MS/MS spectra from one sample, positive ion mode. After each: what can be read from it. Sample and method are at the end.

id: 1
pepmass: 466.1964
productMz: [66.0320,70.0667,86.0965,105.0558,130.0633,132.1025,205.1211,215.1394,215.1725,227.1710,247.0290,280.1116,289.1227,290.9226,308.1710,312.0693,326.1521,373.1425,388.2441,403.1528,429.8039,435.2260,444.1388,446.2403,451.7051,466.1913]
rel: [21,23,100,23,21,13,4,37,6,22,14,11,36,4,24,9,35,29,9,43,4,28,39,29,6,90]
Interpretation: Fragments with one fitting formula: 132.1025 C6H14NO2+, 86.0965 C5H12N+. No confident formula. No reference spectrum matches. Elutes at 5.7 min.

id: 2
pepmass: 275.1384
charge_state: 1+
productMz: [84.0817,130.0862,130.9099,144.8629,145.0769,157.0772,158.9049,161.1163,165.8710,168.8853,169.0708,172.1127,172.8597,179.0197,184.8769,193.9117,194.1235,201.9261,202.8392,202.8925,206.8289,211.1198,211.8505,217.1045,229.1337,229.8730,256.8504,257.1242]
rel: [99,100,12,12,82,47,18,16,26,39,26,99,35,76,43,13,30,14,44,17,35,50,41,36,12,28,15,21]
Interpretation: Ion formula probably C15H19N2O3+. Elutes at 5.7 min.

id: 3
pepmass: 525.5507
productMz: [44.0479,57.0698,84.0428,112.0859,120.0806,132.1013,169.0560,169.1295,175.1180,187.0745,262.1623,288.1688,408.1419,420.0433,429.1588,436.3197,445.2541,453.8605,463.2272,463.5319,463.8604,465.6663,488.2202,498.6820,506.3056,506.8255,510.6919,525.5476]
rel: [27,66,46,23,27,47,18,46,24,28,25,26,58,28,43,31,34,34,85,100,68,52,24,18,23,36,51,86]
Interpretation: Fragments with one fitting formula: 120.0806 C8H10N+, 57.0698 C4H9+. No confident formula. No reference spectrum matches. Elutes at 5.8 min.

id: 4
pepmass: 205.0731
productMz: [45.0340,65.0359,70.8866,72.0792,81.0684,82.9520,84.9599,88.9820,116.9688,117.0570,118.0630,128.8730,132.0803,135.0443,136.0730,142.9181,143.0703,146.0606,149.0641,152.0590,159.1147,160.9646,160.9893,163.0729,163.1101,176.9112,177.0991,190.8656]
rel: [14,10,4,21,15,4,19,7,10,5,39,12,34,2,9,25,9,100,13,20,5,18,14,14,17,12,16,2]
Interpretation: Fragments with one fitting formula: 132.0803 C9H10N+, 45.0340 C2H5O+. No confident formula. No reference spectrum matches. Elutes at 5.8 min.

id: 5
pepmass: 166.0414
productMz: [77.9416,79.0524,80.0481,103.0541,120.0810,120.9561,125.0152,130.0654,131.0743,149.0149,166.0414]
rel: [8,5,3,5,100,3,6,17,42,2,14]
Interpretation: Ion formula probably C9H9ClN+. May be an in-source fragment. Much of the strong signal is not assigned to this ion. Elutes at 5.8 min.

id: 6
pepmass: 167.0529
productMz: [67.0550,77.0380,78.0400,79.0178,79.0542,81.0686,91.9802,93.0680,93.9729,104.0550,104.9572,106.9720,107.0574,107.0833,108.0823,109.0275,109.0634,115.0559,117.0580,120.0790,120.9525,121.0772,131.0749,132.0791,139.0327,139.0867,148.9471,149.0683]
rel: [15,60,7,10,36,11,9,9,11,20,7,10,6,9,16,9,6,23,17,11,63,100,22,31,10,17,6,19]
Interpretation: Neutral losses: HCl to 131.0749. Fragments with one fitting formula: 79.0542 C6H7+, 79.0178 C5H3O+, 77.0380 C6H5+, 67.0550 C5H7+. No confident formula. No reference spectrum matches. Elutes at 5.8 min.

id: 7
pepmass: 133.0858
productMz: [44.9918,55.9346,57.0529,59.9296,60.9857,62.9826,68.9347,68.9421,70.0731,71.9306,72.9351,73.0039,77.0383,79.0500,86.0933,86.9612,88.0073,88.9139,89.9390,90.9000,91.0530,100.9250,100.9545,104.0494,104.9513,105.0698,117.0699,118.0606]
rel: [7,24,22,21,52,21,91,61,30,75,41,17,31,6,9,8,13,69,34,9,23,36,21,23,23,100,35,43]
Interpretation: Ion formula probably C6H13O3+. Much of the strong signal is not assigned to this ion. Elutes at 5.8 min.

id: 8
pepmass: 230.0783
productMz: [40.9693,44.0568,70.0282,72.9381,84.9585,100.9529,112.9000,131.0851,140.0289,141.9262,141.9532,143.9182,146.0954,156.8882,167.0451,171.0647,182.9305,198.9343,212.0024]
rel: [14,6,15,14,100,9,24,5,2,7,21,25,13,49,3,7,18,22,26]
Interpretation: Fragments with one fitting formula: 131.0851 C10H11+, 70.0282 C3H4NO+. No confident formula. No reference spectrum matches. Elutes at 5.8 min.

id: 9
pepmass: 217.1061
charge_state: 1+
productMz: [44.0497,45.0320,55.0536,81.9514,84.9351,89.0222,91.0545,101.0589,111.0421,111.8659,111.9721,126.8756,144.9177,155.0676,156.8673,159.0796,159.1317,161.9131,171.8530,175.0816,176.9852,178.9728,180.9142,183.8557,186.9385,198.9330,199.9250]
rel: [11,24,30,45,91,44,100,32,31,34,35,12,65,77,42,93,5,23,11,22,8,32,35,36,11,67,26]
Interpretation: Neutral losses: C6H10O5 to 55.0536. Fragments with one fitting formula: 91.0545 C7H7+, 89.0222 C3H5O3+, 55.0536 C4H7+, 44.0497 C2H6N+. No confident formula. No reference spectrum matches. Elutes at 5.8 min.

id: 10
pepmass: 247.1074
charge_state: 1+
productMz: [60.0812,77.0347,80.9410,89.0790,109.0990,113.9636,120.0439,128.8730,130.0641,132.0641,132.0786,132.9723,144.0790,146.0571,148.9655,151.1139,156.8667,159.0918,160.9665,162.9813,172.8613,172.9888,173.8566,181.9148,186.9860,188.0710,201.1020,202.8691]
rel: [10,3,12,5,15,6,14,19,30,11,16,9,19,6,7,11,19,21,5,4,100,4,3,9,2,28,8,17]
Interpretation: Likely formula C13H14N2O3 ([M+H]+, ion C13H15N2O3+). Much of the strong signal is not assigned to this ion. Elutes at 5.8 min.

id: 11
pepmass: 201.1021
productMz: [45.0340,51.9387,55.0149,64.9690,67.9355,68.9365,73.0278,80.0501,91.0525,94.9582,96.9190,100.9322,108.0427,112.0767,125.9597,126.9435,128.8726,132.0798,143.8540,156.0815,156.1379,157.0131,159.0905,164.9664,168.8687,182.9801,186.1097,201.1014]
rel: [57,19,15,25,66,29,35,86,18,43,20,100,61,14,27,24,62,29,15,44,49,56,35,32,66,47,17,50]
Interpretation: Ion formula probably C12H13N2O+. Much of the strong signal is not assigned to this ion. Elutes at 5.9 min.

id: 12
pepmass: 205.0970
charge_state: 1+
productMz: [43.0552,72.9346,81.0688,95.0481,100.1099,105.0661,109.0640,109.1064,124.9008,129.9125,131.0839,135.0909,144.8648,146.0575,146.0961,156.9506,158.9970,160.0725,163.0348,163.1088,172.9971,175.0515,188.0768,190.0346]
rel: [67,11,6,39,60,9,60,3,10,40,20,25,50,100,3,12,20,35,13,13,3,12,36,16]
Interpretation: Ion formula probably C11H13N2O2+. Much of the strong signal is not assigned to this ion. Elutes at 5.9 min.

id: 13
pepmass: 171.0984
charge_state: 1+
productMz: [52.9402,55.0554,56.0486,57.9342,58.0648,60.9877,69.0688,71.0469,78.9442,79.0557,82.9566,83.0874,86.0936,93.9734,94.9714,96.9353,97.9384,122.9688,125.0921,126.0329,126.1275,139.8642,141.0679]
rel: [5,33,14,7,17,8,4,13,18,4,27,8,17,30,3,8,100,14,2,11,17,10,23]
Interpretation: No confident formula. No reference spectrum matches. Elutes at 5.9 min.

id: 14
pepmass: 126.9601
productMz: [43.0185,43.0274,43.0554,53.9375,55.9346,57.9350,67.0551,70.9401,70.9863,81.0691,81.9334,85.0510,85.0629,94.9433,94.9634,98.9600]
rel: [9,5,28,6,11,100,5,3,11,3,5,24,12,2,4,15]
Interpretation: Likely inorganic or metal-containing ion. Confidence 0.80. Elutes at 5.9 min.

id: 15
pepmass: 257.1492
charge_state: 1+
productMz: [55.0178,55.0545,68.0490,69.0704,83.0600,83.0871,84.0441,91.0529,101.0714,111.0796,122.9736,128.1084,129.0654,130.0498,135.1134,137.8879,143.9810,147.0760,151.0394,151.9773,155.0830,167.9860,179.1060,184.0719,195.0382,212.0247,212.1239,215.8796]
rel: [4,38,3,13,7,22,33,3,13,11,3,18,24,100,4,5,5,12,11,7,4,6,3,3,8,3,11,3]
ann: [null,"C4H7+",null,"C5H9+","C4H7N2+",null,"C4H6NO+",null,"C4H9N2O+","C7H11O+",null,null,"C5H9N2O2+","C5H8NO3+","C5H15N2O2+",null,null,"C5H11N2O3+",null,null,null,null,null,null,null,null,null,null]
Interpretation: Likely formula C12H20N2O4 ([M+H]+, ion C12H21N2O4+). Likely class: Carboxylic acids and derivatives. Confidence 0.71. Elutes at 5.9 min.
Possible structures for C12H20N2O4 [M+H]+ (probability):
- N(2)-[(2E)-3-methylhex-2-enoyl]-glutamine, CCCC(C)=CC(=O)NC(CCC(N)=O)C(=O)O (0.17)
- 5-amino-2-(hept-2-enoylamino)-5-oxopentanoic acid, CCCCC=CC(=O)NC(CCC(N)=O)C(=O)O (in silico) (0.06)
- none of these (0.77)

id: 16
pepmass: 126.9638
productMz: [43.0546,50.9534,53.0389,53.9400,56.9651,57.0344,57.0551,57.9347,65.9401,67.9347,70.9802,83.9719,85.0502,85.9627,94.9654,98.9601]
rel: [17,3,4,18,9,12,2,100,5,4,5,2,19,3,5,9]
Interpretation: Likely inorganic or metal-containing ion. Confidence 0.80. Elutes at 5.9 min.

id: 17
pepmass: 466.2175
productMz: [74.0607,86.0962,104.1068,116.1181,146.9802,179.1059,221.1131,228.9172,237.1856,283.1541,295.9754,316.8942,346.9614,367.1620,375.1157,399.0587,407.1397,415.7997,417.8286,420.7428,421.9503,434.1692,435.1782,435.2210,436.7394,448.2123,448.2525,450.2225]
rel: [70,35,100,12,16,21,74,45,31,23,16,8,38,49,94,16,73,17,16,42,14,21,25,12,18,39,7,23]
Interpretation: Fragments with one fitting formula: 116.1181 C5H14N3+, 104.1068 C5H14NO+, 86.0962 C5H12N+, 74.0607 C3H8NO+. No confident formula. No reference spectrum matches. Elutes at 5.9 min.

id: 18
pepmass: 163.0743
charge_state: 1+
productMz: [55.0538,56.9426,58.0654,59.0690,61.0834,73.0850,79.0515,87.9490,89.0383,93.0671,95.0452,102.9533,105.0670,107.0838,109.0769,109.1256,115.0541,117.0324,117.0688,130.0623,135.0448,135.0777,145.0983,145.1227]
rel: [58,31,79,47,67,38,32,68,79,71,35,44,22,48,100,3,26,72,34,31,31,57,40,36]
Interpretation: Neutral losses: CH2O2 to 117.0688, C2H6O to 117.0324. Fragments with one fitting formula: 115.0541 C9H7+, 109.0769 C6H9N2+, 89.0383 C7H5+, 58.0654 C3H8N+, 55.0538 C4H7+. No confident formula. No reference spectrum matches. Elutes at 6.0 min.

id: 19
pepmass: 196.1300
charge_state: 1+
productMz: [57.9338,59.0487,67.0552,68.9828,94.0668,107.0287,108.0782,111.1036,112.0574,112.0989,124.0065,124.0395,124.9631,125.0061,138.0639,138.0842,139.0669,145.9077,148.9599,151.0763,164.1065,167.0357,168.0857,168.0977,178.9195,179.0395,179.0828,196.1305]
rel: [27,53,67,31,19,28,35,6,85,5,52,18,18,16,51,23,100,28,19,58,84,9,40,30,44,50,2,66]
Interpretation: Neutral losses: C2H4 to 168.0977. Fragments with one fitting formula: 59.0487 C3H7O+. No confident formula. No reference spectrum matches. Elutes at 6.0 min.

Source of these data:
Organism: Homo sapiens
Acquired on: 6545 Q-TOF LC/MS
Dose: 5 uL injection
Method: reversed-phase LC
Title: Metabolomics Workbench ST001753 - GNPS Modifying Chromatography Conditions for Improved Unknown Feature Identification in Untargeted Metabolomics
Keywords: GNPS
MassIVE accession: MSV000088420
